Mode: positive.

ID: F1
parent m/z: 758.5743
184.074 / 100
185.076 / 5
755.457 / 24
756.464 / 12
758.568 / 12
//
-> Probably PC 34:2, C42H80NO8P, as [M+H]+. This scan alone may not settle the call. RT = 485 s.
Fragment ions: 184.074 = C5H15NO4P+ | 758.568 = C42H81NO8P+ precursor

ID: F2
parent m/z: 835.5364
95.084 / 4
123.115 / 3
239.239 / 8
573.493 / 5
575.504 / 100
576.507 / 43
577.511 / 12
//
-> Tentatively the lipid PI 34:2 (C43H79O13P, [M+H]+). RT = 497 s.
Fragment ions: 575.504 = C37H67O4+

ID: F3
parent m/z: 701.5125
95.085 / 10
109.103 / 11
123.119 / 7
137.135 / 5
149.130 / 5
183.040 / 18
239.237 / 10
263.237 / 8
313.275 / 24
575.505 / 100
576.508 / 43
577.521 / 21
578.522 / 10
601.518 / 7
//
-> Tentatively 1-palmitoyl-2-linoleoyl-glycero-3-phosphoethanol, CCCCCC=CCC=CCCCCCCCC(=O)OC(COC(=O)CCCCCCCCCCCCCCC)COP(=O)(O)OCC or a related isomer (C39H73O8P, [M+H]+). RT = 542 s.
Candidates for C39H73O8P [M+H]+, with the chance of each: 0.55 1-palmitoyl-2-linoleoyl-glycero-3-phosphoethanol, CCCCCC=CCC=CCCCCCCCC(=O)OC(COC(=O)CCCCCCCCCCCCCCC)COP(=O)(O)OCC | 0.13 CCCCCC=CCC=CCCCCCCCC(=O)OCC(COP(=O)(O)OCC)OC(=O)CCCCCCCCCCCCCCC | 0.03 CCCCCC=CCC=CCCCCCCCC(=O)OC(COC(=O)C(C)CCCCCCCCCCCCC)COP(=O)(O)OCC | 0.29 none of these
Fragment ions: 95.085 = C7H11+ | 239.237 = C16H31O+ | 263.237 = C18H31O+ | 313.275 = C19H37O3+ | 575.505 = C37H67O4+ | 577.521 = C37H69O4+ | 601.518 = C39H69O4+

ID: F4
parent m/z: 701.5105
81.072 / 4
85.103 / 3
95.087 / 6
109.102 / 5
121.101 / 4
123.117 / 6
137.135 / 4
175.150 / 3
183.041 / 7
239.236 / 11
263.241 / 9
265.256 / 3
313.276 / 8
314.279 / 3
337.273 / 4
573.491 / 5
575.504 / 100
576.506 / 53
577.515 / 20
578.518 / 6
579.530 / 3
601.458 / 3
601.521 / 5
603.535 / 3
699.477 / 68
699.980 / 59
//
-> Tentatively 1-palmitoyl-2-linoleoyl-glycero-3-phosphoethanol, CCCCCC=CCC=CCCCCCCCC(=O)OC(COC(=O)CCCCCCCCCCCCCCC)COP(=O)(O)OCC or a related isomer (C39H73O8P, [M+H]+). RT = 572 s.
Candidates for C39H73O8P [M+H]+, with the chance of each: 0.65 1-palmitoyl-2-linoleoyl-glycero-3-phosphoethanol, CCCCCC=CCC=CCCCCCCCC(=O)OC(COC(=O)CCCCCCCCCCCCCCC)COP(=O)(O)OCC | 0.11 CCCCCC=CCC=CCCCCCCCC(=O)OCC(COP(=O)(O)OCC)OC(=O)CCCCCCCCCCCCCCC | 0.06 CCCCCC=CCC=CCCCCCCCC(=O)OC(COC(=O)C(C)CCCCCCCCCCCCC)COP(=O)(O)OCC | 0.04 CCCCCCCC=CCCCCCCCC(=O)OCC(COP(=O)(O)OCC)OC(=O)CCCCCCCC=CCCCCCCC | 0.04 CCCCCC=CCCCCCCCC(=O)OCC(COP(=O)(O)OCC)OC(=O)CCCCCCCC=CCCCCCCCCC | 0.10 none of these
Fragment ions: 109.102 = C8H13+ | 121.101 = C9H13+ | 123.117 = C9H15+ | 183.041 = C5H12O5P+ | 239.236 = C16H31O+ | 337.273 = C21H37O3+ | 573.491 = C37H65O4+ | 575.504 = C37H67O4+ | 601.521 = C39H69O4+

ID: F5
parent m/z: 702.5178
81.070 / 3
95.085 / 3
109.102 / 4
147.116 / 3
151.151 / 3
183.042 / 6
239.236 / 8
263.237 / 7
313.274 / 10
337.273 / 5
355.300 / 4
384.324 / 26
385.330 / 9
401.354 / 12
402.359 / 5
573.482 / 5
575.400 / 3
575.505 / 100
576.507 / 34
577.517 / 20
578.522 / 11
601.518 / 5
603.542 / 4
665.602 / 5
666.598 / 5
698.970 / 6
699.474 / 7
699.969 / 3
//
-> Tentative composition C39H74O8P+. What was isolated is the M+1 isotope of that ion. RT = 579 s

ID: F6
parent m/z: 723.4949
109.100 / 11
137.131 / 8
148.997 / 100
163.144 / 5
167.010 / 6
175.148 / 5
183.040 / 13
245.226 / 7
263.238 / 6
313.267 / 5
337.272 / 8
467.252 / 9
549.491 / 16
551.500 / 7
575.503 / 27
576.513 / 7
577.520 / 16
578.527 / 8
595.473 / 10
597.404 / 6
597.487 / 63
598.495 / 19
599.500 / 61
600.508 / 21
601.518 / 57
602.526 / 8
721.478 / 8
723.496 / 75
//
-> Likely formula C41H71O8P ([M+H]+, ion C41H72O8P+). This scan alone may not settle the call. RT = 602 s.
Candidates for C41H71O8P [M+H]+, with the chance of each: 0.30 CCC=CCC=CCC=CCCCCCCCC(=O)OC(COC(=O)CCCCCCCC=CCC=CCCCCC)COP(=O)(O)OCC | 0.70 none of these
Fragment ions: 109.100 = C8H13+ | 167.010 = C4H8O5P+ | 175.148 = C13H19+ | 245.226 = C18H29+ | 263.238 = C18H31O+ | 549.491 = C35H65O4+ | 551.500 = C35H67O4+ | 575.503 = C37H67O4+ | 577.520 = C37H69O4+ | 598.495 = C39H66O4+• | 599.500 = C39H67O4+ | 600.508 = C39H68O4+• | 601.518 = C39H69O4+ | 723.496 = C41H72O8P+ precursor

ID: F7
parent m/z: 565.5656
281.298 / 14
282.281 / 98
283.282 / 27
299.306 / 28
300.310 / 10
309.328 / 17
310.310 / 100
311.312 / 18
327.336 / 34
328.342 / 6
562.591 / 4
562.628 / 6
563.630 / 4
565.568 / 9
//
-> Tentatively N-[2-(hexadecanoylamino)ethyl]octadecanamide, CCCCCCCCCCCCCCCCCC(=O)NCCNC(=O)CCCCCCCCCCCCCCC or a related isomer (C36H72N2O2, [M+H]+). RT = 605 s.
Candidates for C36H72N2O2 [M+H]+, with the chance of each: 0.43 N-[2-(hexadecanoylamino)ethyl]octadecanamide, CCCCCCCCCCCCCCCCCC(=O)NCCNC(=O)CCCCCCCCCCCCCCC | 0.57 none of these
Fragment ions: 282.281 = C18H36NO+ | 299.306 = C18H39N2O+ | 309.328 = C20H41N2+ | 310.310 = C20H40NO+ | 327.336 = C20H43N2O+ | 565.568 = C36H73N2O2+ precursor

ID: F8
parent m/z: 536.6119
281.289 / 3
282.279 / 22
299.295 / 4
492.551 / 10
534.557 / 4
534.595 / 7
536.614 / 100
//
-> Tentative composition C37H78N+. RT = 607 s

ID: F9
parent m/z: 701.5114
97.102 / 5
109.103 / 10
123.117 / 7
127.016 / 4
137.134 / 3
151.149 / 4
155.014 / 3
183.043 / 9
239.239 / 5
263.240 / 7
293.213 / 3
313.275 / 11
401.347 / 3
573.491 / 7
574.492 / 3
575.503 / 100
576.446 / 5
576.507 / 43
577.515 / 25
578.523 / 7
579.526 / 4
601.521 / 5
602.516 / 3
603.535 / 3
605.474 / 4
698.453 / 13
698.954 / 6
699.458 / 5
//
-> Tentatively 1-palmitoyl-2-linoleoyl-glycero-3-phosphoethanol, CCCCCC=CCC=CCCCCCCCC(=O)OC(COC(=O)CCCCCCCCCCCCCCC)COP(=O)(O)OCC or a related isomer (C39H73O8P, [M+H]+). This scan alone may not settle the call. RT = 608 s.
Candidates for C39H73O8P [M+H]+, with the chance of each: 0.54 1-palmitoyl-2-linoleoyl-glycero-3-phosphoethanol, CCCCCC=CCC=CCCCCCCCC(=O)OC(COC(=O)CCCCCCCCCCCCCCC)COP(=O)(O)OCC | 0.09 CCCCCC=CCC=CCCCCCCCC(=O)OCC(COP(=O)(O)OCC)OC(=O)CCCCCCCCCCCCCCC | 0.03 CCCCCC=CCC=CCCCCCCCC(=O)OC(COC(=O)C(C)CCCCCCCCCCCCC)COP(=O)(O)OCC | 0.34 none of these
Fragment ions: 97.102 = C7H13+ | 123.117 = C9H15+ | 127.016 = C2H8O4P+ | 151.149 = C11H19+ | 313.275 = C19H37O3+ | 573.491 = C37H65O4+ | 575.503 = C37H67O4+ | 601.521 = C39H69O4+

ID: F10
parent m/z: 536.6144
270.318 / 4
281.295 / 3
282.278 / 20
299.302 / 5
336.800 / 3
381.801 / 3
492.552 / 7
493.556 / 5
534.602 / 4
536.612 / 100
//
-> Tentative composition C37H78N+. RT = 611 s

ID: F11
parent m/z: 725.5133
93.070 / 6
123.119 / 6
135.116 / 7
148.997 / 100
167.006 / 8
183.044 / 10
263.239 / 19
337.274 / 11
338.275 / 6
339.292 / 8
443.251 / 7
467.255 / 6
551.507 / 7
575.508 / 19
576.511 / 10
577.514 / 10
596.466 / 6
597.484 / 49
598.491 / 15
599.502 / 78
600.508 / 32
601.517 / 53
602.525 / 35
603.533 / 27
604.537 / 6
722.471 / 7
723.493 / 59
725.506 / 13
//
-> Likely formula C39H75O8P ([M+Na]+, ion C39H75NaO8P+). Class: Glycerophospholipids. RT = 626 s.
Candidates for C39H75O8P [M+Na]+, with the chance of each: 0.30 1-palmitoyl-2-oleoyl-glycero-3-phosphoethanol, CCCCCCCCC=CCCCCCCCC(=O)OC(COC(=O)CCCCCCCCCCCCCCC)COP(=O)(O)OCC | 0.11 CCCCCCCCC=CCCCCCCCC(=O)OCC(COP(=O)(O)OCC)OC(=O)CCCCCCCCCCCCCCC | 0.59 none of these
Fragment ions: 93.070 = C7H9+ | 135.116 = C10H15+ | 148.997 = C2H7NaO4P+ | 183.044 = C12H7O2+ | 337.274 = C21H37O3+ | 443.251 = C21H41NaO6P+ | 467.255 = C23H41NaO6P+ | 599.502 = C37H68NaO4+ | 601.517 = C37H70NaO4+ | 603.533 = C37H72NaO4+ | 725.506 = C39H75NaO8P+ precursor

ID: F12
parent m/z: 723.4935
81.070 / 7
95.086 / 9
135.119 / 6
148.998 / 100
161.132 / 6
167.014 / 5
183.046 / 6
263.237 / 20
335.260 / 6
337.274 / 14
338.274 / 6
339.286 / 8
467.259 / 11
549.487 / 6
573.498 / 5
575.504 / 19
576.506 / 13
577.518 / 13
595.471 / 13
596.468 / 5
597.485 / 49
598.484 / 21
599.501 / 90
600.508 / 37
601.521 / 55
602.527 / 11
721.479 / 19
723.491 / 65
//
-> Ranked ion formulas (unconfirmed): C36H72N2O10P+ (score 0.10, explains 94%). RT = 634 s

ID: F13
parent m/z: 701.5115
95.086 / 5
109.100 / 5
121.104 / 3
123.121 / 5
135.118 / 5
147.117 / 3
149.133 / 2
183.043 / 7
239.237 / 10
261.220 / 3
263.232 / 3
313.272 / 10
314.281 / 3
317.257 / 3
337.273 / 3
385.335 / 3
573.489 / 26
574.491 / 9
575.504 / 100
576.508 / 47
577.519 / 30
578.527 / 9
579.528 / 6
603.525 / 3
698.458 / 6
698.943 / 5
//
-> Tentatively 1-palmitoyl-2-linoleoyl-glycero-3-phosphoethanol, CCCCCC=CCC=CCCCCCCCC(=O)OC(COC(=O)CCCCCCCCCCCCCCC)COP(=O)(O)OCC or a related isomer (C39H73O8P, [M+H]+). RT = 643 s.
Candidates for C39H73O8P [M+H]+, with the chance of each: 0.55 1-palmitoyl-2-linoleoyl-glycero-3-phosphoethanol, CCCCCC=CCC=CCCCCCCCC(=O)OC(COC(=O)CCCCCCCCCCCCCCC)COP(=O)(O)OCC | 0.13 CCCCCC=CCC=CCCCCCCCC(=O)OCC(COP(=O)(O)OCC)OC(=O)CCCCCCCCCCCCCCC | 0.03 CCCCCC=CCC=CCCCCCCCC(=O)OC(COC(=O)C(C)CCCCCCCCCCCCC)COP(=O)(O)OCC | 0.29 none of these
Fragment ions: 95.086 = C7H11+ | 109.100 = C8H13+ | 135.118 = C10H15+ | 183.043 = C5H12O5P+ | 239.237 = C16H31O+ | 313.272 = C19H37O3+ | 573.489 = C37H65O4+ | 575.504 = C37H67O4+ | 577.519 = C37H69O4+

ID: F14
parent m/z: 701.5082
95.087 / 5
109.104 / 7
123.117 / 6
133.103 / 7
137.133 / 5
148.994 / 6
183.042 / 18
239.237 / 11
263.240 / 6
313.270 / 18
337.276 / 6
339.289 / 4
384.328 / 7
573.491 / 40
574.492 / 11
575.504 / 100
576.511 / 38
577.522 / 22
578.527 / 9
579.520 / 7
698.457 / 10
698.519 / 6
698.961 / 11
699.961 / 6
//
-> Tentatively CCCCCC=CCC=CCCCCCCCC(=O)OCC(COP(=O)(O)OCC)OC(=O)CCCCCCCCCCCCCCC or a related isomer (C39H73O8P, [M+H]+). RT = 662 s.
Candidates for C39H73O8P [M+H]+, with the chance of each: 0.30 1-palmitoyl-2-linoleoyl-glycero-3-phosphoethanol, CCCCCC=CCC=CCCCCCCCC(=O)OC(COC(=O)CCCCCCCCCCCCCCC)COP(=O)(O)OCC | 0.14 CCCCCC=CCC=CCCCCCCCC(=O)OCC(COP(=O)(O)OCC)OC(=O)CCCCCCCCCCCCCCC | 0.56 none of these
Fragment ions: 123.117 = C9H15+ | 137.133 = C10H17+ | 183.042 = C5H12O5P+ | 239.237 = C16H31O+ | 337.276 = C21H37O3+ | 339.289 = C21H39O3+ | 573.491 = C37H65O4+ | 575.504 = C37H67O4+ | 576.511 = C37H68O4+• | 577.522 = C37H69O4+

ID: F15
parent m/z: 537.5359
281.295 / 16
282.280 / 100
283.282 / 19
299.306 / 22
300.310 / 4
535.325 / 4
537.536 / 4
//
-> Tentatively N-[2-(hexadecanoylamino)ethyl]hexadecanamide, CCCCCCCCCCCCCCCC(=O)NCCNC(=O)CCCCCCCCCCCCCCC or a related isomer (C34H68N2O2, [M+H]+). RT = 718 s.
Candidates for C34H68N2O2 [M+H]+, with the chance of each: 0.68 N-[2-(hexadecanoylamino)ethyl]hexadecanamide, CCCCCCCCCCCCCCCC(=O)NCCNC(=O)CCCCCCCCCCCCCCC | 0.32 none of these
Fragment ions: 281.295 = C18H37N2+ | 282.280 = C18H36NO+ | 299.306 = C18H39N2O+ | 537.536 = C34H69N2O2+ precursor

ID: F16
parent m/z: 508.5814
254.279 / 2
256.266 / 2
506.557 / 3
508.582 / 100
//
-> Tentative composition C35H74N+. This scan alone may not settle the call. RT = 738 s

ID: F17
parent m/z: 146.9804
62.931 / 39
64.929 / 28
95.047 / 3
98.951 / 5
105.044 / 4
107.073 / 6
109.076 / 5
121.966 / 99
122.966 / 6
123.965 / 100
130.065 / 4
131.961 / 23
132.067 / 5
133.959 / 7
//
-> Likely inorganic or metal-containing ion. RT = 787 s

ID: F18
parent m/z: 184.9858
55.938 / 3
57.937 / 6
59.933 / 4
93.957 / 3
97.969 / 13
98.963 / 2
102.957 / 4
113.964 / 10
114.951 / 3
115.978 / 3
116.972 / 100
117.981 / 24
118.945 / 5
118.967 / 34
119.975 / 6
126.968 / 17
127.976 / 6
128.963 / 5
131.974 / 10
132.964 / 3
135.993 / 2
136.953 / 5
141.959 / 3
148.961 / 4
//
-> Likely inorganic or metal-containing ion. RT = 794 s

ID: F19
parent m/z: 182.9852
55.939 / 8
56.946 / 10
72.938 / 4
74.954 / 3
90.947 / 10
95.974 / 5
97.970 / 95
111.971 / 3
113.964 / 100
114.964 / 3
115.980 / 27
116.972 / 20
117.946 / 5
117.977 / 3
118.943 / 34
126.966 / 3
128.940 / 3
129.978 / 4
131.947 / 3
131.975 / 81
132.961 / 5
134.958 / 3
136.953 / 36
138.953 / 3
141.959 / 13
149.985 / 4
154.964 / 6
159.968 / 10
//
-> Likely inorganic or metal-containing ion. RT = 806 s

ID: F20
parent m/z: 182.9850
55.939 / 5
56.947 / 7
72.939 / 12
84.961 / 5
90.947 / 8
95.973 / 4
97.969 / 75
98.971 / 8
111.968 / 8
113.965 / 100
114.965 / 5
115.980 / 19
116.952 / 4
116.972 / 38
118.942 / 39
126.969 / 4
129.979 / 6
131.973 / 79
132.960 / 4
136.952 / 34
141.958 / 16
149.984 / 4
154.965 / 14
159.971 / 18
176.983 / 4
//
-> Likely inorganic or metal-containing ion. RT = 815 s

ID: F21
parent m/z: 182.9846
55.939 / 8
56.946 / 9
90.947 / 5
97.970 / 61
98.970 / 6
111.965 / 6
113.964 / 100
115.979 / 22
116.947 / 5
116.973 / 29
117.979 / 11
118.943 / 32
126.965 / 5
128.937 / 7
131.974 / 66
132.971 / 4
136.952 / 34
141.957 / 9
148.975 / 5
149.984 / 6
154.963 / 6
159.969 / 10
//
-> Likely inorganic or metal-containing ion. RT = 816 s

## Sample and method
Mass spectrometer: maXis
Run type: blank
Method: solvent blank
Project: GFOP - Food - Plate2 fruit vegetable
Tags: Global FoodOmics, GFOP, Food, fruit, vegetable, microbiome
MassIVE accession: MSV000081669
